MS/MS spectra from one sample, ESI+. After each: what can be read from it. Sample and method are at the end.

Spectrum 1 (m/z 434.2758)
msms = {67.0552: 4, 69.0343: (5, "C4H5O+"), 70.0658: 5, 73.0656: 3, 85.0290: (5, "C4H5O2+"), 86.0970: 4, 91.0548: (4, "C7H7+"), 95.0862: 3, 97.0288: 4, 105.0706: 3, 107.0494: (13, "C7H7O+"), 107.0860: (11, "C8H11+"), 120.0808: 4, 121.1013: (5, "C9H13+"), 127.0394: (4, "C6H7O3+"), 133.1015: (28, "C10H13+"), 134.1046: 3, 137.0601: (100, "C8H9O2+"), 137.0964: 3, 138.0635: 4, 145.0500: (4, "C6H9O4+"), 167.0701: 4, 173.1330: (5, "C13H17+"), 191.1435: (20, "C13H19O+"), 209.1542: 3, 219.1753: (4, "C15H23O+"), 417.2636: 3, 434.2762: (5, "C21H40NO8+ precursor")}
Identity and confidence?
Ion formula probably C21H40NO8+. The call may need more than this one scan. It comes off at 486 s.

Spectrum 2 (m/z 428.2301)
msms = {60.0564: 5, 70.0660: (100, "C4H8N+"), 72.0817: (16, "C4H10N+"), 84.0816: (4, "C5H10N+"), 85.0290: (6, "C4H5O2+"), 86.0970: (8, "C5H12N+"), 89.0605: 5, 98.0612: (4, "C5H8NO+"), 103.0396: (16, "C4H7O3+"), 107.0498: (37, "C7H7O+"), 112.0872: (7, "C5H10N3+"), 116.0713: (10, "C5H10NO2+"), 126.0917: (5, "C7H12NO+"), 154.0865: (21, "C8H12NO2+"), 162.0760: (16, "C6H12NO4+"), 171.1138: (6, "C8H15N2O2+"), 173.1291: (5, "C8H17N2O2+"), 175.1198: (4, "C6H15N4O2+"), 203.1073: (4, "C13H15O2+"), 205.0972: 9, 229.1548: 43, 253.1550: 6, 267.1215: 6, 305.1229: 4, 305.1581: 5, 334.2010: 8, 369.1446: 6, 428.2274: (38, "C22H30N5O4+ precursor")}
Best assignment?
Likely formula C22H29N5O4 ([M+H]+, ion C22H30N5O4+). Likely class: Carboxylic acids and derivatives. A better scan would help confirm this. It comes off at 487 s.

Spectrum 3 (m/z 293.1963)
msms = {67.0548: (8, "C5H7+"), 69.0342: (14, "C4H5O+"), 70.0660: 6, 71.0864: (5, "C5H11+"), 79.0548: (4, "C6H7+"), 84.0813: 5, 91.0547: (6, "C7H7+"), 95.0863: (5, "C7H11+ (C7H18O6 lost)"), 96.0812: 6, 98.0606: 5, 98.9847: 6, 101.0602: (4, "C5H9O2+ (C9H20O4 lost)"), 103.0547: (18, "C8H7+ (C6H22O6 lost)"), 105.0707: (6, "C8H9+ (C6H20O6 lost)"), 107.0495: (23, "C7H7O+ (C7H22O5 lost)"), 116.0710: 6, 124.0760: 17, 127.0400: (4, "C6H7O3+ (C8H22O3 lost)"), 130.0654: 8, 131.0497: (100, "C9H7O+ (C5H22O5 lost)"), 132.0535: 15, 133.1019: (4, "C10H13+ (C4H16O6 lost)"), 142.0865: 23, 149.0237: 38, 160.0971: 51, 248.1275: 5, 276.1250: 8, 276.1608: 4}
Which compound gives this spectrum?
Likely formula C14H28O6 ([M+H]+, ion C14H29O6+). It comes off at 487 s.

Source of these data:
Source: Cyrtopodium glutiniferum
MS platform: Q Exactive Plus
Preparation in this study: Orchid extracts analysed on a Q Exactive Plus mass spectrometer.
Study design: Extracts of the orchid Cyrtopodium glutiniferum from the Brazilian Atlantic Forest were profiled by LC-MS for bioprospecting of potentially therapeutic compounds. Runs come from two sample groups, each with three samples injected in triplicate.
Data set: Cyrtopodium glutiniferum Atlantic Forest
